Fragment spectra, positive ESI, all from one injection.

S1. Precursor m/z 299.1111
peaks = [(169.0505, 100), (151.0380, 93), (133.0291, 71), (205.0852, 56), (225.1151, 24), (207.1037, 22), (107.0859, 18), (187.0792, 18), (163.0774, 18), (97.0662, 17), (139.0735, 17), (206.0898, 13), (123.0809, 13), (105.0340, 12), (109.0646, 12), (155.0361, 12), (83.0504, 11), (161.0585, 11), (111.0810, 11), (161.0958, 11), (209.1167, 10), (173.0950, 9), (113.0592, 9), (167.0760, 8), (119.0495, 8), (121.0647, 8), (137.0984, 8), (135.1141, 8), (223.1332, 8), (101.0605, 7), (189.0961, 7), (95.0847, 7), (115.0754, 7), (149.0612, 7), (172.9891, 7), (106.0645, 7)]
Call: Fragments with one fitting formula: 107.0859 C8H11+, 101.0605 C5H9O2+, 97.0662 C6H9O+, 83.0504 C5H7O+. It comes off at 3.1 min.

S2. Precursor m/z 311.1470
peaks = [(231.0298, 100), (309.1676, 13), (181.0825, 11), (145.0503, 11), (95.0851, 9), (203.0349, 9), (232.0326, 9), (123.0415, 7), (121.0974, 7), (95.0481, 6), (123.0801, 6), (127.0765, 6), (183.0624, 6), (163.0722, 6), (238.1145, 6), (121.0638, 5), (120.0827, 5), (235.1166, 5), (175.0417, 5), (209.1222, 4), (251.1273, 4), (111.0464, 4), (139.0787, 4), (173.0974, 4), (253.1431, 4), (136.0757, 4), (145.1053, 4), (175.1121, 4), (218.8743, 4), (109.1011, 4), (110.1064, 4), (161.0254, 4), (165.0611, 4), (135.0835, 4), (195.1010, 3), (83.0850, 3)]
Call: Ion formula probably C14H24NaO6+. This spectrum alone may not be enough to confirm it. Some main peaks are unassigned, so the spectrum may be mixed. It comes off at 2.9 min.

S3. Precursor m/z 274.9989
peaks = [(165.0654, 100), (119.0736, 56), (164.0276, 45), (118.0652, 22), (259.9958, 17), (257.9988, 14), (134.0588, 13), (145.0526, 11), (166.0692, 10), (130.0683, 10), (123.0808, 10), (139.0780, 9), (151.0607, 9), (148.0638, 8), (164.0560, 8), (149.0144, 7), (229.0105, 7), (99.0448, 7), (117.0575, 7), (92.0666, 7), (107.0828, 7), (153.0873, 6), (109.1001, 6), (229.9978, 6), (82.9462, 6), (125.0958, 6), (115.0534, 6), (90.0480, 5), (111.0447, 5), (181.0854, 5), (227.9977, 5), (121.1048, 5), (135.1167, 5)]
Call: Ion formula probably C10H9Cl2N2O3+. (p = 0.53). It comes off at 3.2 min.
Annotated peaks: 82.9462 = CHCl2+; 99.0448 = C5H7O2+; 111.0447 = C6H7O2+; 115.0534 = C9H7+; 118.0652 = C8H8N+; 119.0736 = C8H9N+•; 145.0526 = C9H7NO+•; 149.0144 = C9H6Cl+; 164.0276 = C9H7ClN+; 165.0654 = C8H9N2O2+
Ranked candidates: 0.30 2,2-dichloro-N-[2-hydroxy-2-(4-nitrophenyl)ethyl]acetamide, O=C(NCC(O)c1ccc([N+](=O)[O-])cc1)C(Cl)Cl as [M+H-H2O]+; 0.03 O=C(C(Cl)Cl)N1CCc2cc([N+](=O)[O-])ccc21 as [M+H]+ (in silico); 0.67 none of these

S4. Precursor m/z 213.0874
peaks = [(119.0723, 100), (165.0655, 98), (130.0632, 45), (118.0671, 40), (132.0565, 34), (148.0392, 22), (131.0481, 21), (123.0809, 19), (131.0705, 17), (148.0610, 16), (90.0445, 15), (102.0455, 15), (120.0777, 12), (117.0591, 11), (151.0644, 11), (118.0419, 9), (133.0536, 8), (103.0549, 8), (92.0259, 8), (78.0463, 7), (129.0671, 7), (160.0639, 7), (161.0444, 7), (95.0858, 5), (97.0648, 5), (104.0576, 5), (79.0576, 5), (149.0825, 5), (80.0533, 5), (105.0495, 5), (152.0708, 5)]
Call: Likely NC(CO)C(O)c1ccc([N+](=O)[O-])cc1 (C9H12N2O4, [M+H]+). Class: Benzene and substituted derivatives. (p = 0.76). It comes off at 0.5 min.
Annotated peaks: 95.0858 = C7H11+; 97.0648 = C6H9O+; 102.0455 = C8H6+•; 103.0549 = C8H7+; 119.0723 = C8H9N+•; 129.0671 = C5H9N2O2+; 131.0705 = C6H11O3+; 148.0392 = C8H6NO2+; 148.0610 = C5H10NO4+; 152.0708 = C8H10NO2+; 165.0655 = C8H9N2O2+
Ranked candidates for C9H12N2O4 [M+H]+: 0.76 NC(CO)C(O)c1ccc([N+](=O)[O-])cc1; 0.24 none of these

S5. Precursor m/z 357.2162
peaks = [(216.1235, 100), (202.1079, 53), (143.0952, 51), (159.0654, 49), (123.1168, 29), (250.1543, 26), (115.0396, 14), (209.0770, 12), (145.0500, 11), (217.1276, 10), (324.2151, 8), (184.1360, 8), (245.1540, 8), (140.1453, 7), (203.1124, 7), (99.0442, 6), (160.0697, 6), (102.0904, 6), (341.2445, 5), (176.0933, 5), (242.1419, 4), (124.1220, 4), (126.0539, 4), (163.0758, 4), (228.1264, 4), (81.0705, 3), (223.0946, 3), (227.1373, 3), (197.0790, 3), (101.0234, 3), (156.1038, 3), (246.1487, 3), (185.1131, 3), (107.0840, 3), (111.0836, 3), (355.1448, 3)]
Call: Probably not a sample metabolite as such: magnesium adduct ion, MgC17H34N2O2Cl+. (p = 0.51). It comes off at 2.9 min.

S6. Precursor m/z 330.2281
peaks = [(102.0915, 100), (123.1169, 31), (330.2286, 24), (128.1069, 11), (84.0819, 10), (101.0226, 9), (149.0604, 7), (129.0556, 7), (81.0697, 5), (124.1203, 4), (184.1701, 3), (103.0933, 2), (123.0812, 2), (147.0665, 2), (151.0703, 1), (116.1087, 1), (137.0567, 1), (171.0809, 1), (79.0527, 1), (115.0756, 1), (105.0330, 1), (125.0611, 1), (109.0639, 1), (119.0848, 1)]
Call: Ion C17H32NO5+, likely [M+H]+ of C17H31NO5; structure open. (p = 0.77). It comes off at 2.7 min.
Annotated peaks: 81.0697 = C6H9+; 84.0819 = C5H10N+; 101.0226 = C4H5O3+; 102.0915 = C5H12NO+; 123.1169 = C9H15+; 128.1069 = C7H14NO+; 129.0556 = C6H9O3+; 149.0604 = C9H9O2+; 330.2286 = C17H32NO5+ precursor
Ranked candidates for C17H31NO5 [M+H]+: 0.19 CCOC(=O)CCC(=O)OC1CC(C)(C)N(CCO)C(C)(C)C1 (in silico); 0.81 none of these

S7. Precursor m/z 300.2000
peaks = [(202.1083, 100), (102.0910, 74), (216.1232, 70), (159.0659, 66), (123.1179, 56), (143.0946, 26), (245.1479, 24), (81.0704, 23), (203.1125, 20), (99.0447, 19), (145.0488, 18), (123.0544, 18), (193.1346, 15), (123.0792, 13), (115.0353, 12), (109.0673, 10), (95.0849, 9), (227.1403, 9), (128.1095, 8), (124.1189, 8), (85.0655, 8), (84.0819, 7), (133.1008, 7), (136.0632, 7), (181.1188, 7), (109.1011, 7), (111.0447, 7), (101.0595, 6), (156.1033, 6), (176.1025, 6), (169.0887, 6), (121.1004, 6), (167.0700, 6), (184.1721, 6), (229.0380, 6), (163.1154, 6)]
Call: Probably not a sample metabolite as such: magnesium adduct ion, MgC12H31NO4Na+. (p = 0.56). It comes off at 0.3 min.

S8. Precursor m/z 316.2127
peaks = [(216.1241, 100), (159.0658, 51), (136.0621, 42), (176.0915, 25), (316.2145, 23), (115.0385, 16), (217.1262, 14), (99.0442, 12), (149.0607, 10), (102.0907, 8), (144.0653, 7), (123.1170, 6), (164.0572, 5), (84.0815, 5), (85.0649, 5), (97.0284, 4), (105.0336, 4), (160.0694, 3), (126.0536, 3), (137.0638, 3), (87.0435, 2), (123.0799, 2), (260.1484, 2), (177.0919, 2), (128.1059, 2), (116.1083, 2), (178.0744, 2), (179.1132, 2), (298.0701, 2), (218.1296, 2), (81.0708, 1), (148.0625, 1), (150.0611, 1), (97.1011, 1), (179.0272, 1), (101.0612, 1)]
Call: Tentatively COC(=O)CCC(=O)OCCN1C(C)(C)CC(O)CC1(C)C or a related isomer (C16H29NO5, [M+H]+). (p = 0.52). It comes off at 0.2 min.
Annotated peaks: 84.0815 = C5H10N+; 85.0649 = C5H9O+; 97.0284 = C5H5O2+; 99.0442 = C5H7O2+; 102.0907 = C5H12NO+; 115.0385 = C5H7O3+; 123.1170 = C9H15+; 144.0653 = C6H10NO3+; 149.0607 = C9H9O2+; 159.0658 = C7H11O4+; 176.0915 = C7H14NO4+; 216.1241 = C10H18NO4+; 316.2145 = C16H30NO5+ precursor
Ranked candidates for C16H29NO5 [M+H]+: 0.37 COC(=O)CCC(=O)OCCN1C(C)(C)CC(O)CC1(C)C; 0.06 C=C(CC(=O)OC)OOCCN1C(C)(C)CC(O)CC1(C)C; 0.03 COC(=O)CCC(=O)OCCN1C(C)(C)CCC(O)C1(C)C; 0.54 none of these

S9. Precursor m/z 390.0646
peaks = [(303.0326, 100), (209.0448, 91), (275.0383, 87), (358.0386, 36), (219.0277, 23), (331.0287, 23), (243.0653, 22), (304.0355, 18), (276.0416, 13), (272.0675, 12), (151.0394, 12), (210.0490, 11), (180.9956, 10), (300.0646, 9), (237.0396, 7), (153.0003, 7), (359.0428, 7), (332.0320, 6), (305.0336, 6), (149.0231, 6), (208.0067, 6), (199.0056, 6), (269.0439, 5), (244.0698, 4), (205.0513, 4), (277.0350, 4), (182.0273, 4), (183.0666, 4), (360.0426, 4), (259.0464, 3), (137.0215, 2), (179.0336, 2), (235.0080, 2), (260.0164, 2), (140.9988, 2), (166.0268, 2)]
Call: Ion C18H16NO7S+, likely [M+H]+ of C18H15NO7S; structure open. (p = 0.78). It comes off at 3.9 min.
Annotated peaks: 149.0231 = C8H5O3+; 151.0394 = C8H7O3+; 153.0003 = C7H5O2S+; 180.9956 = C8H5O3S+; 199.0056 = C8H7O4S+; 205.0513 = C11H9O4+; 208.0067 = C9H6NO3S+; 209.0448 = C10H9O5+; 237.0396 = C11H9O6+; 243.0653 = C14H11O4+; 269.0439 = C15H9O5+; 272.0675 = C15H12O5+•; 275.0383 = C14H11O4S+; 303.0326 = C15H11O5S+; 331.0287 = C16H11O6S+; 358.0386 = C17H12NO6S+

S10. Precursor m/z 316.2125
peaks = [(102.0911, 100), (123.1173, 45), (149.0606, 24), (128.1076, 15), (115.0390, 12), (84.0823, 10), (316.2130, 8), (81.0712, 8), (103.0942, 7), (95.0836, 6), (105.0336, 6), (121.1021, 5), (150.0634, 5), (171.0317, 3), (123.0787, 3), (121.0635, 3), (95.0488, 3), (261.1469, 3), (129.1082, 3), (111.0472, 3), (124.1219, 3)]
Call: Ion C16H30NO5+, likely [M+H]+ of C16H29NO5; structure open. Class: Fatty Acyls. (p = 0.89). It comes off at 2.3 min.
Annotated peaks: 81.0712 = C6H9+; 102.0911 = C5H12NO+; 105.0336 = C7H5O+; 115.0390 = C5H7O3+; 121.1021 = C9H13+; 123.1173 = C9H15+; 128.1076 = C7H14NO+; 149.0606 = C9H9O2+; 316.2130 = C16H30NO5+ precursor
Ranked candidates for C16H29NO5 [M+H]+: 0.21 COC(=O)CCC(=O)OCCN1C(C)(C)CC(O)CC1(C)C; 0.06 COC(=O)CCC(=O)OC1CC(C)(C)N(CCO)C(C)(C)C1 (in silico); 0.73 none of these

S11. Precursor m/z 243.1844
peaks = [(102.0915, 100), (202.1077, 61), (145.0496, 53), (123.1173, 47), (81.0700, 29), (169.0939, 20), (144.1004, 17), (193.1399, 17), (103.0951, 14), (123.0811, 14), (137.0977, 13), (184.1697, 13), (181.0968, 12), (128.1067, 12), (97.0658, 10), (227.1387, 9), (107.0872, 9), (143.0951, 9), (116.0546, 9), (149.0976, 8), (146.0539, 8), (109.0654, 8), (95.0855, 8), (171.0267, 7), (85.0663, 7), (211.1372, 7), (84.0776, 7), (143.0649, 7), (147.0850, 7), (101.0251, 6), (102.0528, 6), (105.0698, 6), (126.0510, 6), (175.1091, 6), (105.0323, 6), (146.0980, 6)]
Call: Fragments with one fitting formula: 123.1173 C9H15+, 105.0698 C8H9+, 95.0855 C7H11+, 81.0700 C6H9+. It comes off at 0.2 min.

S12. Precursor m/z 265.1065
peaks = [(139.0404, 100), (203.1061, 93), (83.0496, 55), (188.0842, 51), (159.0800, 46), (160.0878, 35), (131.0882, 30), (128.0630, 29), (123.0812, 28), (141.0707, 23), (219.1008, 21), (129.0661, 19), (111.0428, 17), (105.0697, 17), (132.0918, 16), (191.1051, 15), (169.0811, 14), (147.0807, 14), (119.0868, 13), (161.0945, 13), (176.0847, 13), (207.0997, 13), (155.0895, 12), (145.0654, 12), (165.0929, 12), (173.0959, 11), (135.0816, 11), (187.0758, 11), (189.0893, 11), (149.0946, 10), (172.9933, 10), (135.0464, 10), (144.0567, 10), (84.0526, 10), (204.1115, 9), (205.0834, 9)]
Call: Ion C14H17O5+, likely [M+H]+ of C14H16O5; structure open. (p = 0.94). It comes off at 3.6 min.
Annotated peaks: 83.0496 = C5H7O+; 105.0697 = C8H9+; 119.0868 = C9H11+; 128.0630 = C10H8+•; 135.0816 = C9H11O+; 141.0707 = C11H9+; 144.0567 = C10H8O+•; 145.0654 = C10H9O+; 147.0807 = C10H11O+; 159.0800 = C11H11O+; 160.0878 = C11H12O+•; 173.0959 = C12H13O+; 176.0847 = C11H12O2+•; 187.0758 = C12H11O2+; 188.0842 = C12H12O2+•; 203.1061 = C13H15O2+; 219.1008 = C13H15O3+
Ranked candidates for C14H16O5 [M+H]+: 0.19 Infectopyrone, COc1cc(C(C)=CC(C)=CC(=O)O)oc(=O)c1C; 0.81 none of these

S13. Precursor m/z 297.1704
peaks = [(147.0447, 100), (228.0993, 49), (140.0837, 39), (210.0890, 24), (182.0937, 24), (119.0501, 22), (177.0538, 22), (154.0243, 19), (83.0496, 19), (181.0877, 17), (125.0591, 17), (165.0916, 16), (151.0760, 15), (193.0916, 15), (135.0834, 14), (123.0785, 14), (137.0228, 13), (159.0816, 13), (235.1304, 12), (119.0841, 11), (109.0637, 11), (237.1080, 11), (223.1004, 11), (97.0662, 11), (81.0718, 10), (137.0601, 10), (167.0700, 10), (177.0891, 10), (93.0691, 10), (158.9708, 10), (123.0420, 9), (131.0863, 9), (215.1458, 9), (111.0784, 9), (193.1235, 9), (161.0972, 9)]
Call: Ion formula probably C16H25O5+. (p = 0.57). It comes off at 3.3 min.
Annotated peaks: 83.0496 = C5H7O+; 93.0691 = C7H9+; 109.0637 = C7H9O+; 119.0501 = C8H7O+; 125.0591 = C7H9O2+; 131.0863 = C10H11+; 137.0228 = C7H5O3+; 147.0447 = C9H7O2+; 151.0760 = C9H11O2+; 159.0816 = C11H11O+; 161.0972 = C11H13O+; 165.0916 = C10H13O2+; 167.0700 = C9H11O3+; 182.0937 = C10H14O3+•; 193.1235 = C12H17O2+; 210.0890 = C11H14O4+•; 228.0993 = C11H16O5+•

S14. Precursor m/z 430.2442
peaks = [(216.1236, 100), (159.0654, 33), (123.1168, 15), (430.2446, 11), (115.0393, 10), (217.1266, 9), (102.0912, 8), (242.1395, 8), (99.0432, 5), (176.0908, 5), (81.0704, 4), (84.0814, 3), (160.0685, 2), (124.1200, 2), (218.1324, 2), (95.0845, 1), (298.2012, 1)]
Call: Likely COC(=O)CCC(=O)OCCN1C(C)(C)CC(OC(=O)CCC(=O)OC)CC1(C)C (C21H35NO8, [M+H]+). Class: Carboxylic acids and derivatives. (p = 0.78). It comes off at 3.0 min.
Annotated peaks: 99.0432 = C5H7O2+; 102.0912 = C5H12NO+; 115.0393 = C5H7O3+ (*C(=O)CCC(=O)OC); 123.1168 = C9H15+; 159.0654 = C7H11O4+ (*CCOC(=O)CCC(=O)OC); 176.0908 = C7H14NO4+; 216.1236 = C10H18NO4+; 242.1395 = C12H20NO4+; 430.2446 = C21H36NO8+ precursor
Ranked candidates for C21H35NO8 [M+H]+: 0.78 COC(=O)CCC(=O)OCCN1C(C)(C)CC(OC(=O)CCC(=O)OC)CC1(C)C; 0.22 none of these

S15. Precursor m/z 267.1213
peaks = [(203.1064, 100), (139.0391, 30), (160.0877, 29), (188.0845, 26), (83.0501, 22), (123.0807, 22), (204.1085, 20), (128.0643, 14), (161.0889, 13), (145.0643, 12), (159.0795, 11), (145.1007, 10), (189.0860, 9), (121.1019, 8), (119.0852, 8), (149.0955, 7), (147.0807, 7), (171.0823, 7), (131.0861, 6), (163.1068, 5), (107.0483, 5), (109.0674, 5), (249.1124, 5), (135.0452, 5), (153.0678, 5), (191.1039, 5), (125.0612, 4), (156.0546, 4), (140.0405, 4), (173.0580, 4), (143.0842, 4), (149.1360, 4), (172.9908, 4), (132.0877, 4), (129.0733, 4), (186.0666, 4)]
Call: Ion formula probably C14H19O5+. (p = 0.55). It comes off at 3.6 min.
Annotated peaks: 83.0501 = C5H7O+; 107.0483 = C7H7O+; 119.0852 = C9H11+; 121.1019 = C9H13+; 131.0861 = C10H11+; 135.0452 = C8H7O2+; 139.0391 = C7H7O3+; 145.0643 = C10H9O+; 145.1007 = C11H13+; 147.0807 = C10H11O+; 149.0955 = C10H13O+; 159.0795 = C11H11O+; 160.0877 = C11H12O+•; 188.0845 = C12H12O2+•; 203.1064 = C13H15O2+; 249.1124 = C14H17O4+

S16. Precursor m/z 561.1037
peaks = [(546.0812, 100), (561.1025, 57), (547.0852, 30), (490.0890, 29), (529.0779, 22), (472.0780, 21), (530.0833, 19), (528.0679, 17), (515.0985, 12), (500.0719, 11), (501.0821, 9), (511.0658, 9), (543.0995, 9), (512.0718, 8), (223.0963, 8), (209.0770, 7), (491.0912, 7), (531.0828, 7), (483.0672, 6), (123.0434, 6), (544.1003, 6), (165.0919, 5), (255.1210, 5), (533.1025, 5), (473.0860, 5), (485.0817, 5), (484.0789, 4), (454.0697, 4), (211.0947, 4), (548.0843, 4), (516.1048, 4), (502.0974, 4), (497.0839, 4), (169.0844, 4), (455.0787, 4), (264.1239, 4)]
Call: Ion C29H21O12+, likely [M+H]+ of C29H20O12; structure open. (p = 0.72). It comes off at 3.7 min.
Annotated peaks: 472.0780 = C26H16O9+•; 473.0860 = C26H17O9+; 490.0890 = C26H18O10+•; 500.0719 = C27H16O10+•; 501.0821 = C27H17O10+; 511.0658 = C28H15O10+; 515.0985 = C28H19O10+; 528.0679 = C28H16O11+•; 529.0779 = C28H17O11+; 530.0833 = C28H18O11+•; 546.0812 = C28H18O12+•; 561.1025 = C29H21O12+ precursor

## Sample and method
Acquired on: impact HD
Study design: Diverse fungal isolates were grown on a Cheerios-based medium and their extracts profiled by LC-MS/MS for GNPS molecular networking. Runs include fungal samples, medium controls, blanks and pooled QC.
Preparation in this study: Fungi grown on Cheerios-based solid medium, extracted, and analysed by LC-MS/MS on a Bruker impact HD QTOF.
Material: fungal culture extract
Run type: medium control
Medium: Cheerios-based medium
Dataset: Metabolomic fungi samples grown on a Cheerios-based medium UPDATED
Tags: Metabolomic, fungi, Microbes, Cheerios
